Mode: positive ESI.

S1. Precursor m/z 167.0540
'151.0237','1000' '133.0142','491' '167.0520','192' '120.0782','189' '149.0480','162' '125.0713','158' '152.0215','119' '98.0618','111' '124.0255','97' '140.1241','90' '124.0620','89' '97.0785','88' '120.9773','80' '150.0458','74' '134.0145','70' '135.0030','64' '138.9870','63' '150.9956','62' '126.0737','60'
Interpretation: Likely formula C5H10O6 ([M+H]+, ion C5H11O6+). A better scan would help confirm this. Observed at 9.5 min.
Assigned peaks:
151.0237 = C4H7O6+ (loss of CH4)
133.0142 = C4H5O5+ (loss of CH6O)

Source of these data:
Source given for the study: Colostethus panamansis
Acquired on: maXis
Medium: R2A broth
Extract: ethyl acetate
Setting: ventral skin
Title: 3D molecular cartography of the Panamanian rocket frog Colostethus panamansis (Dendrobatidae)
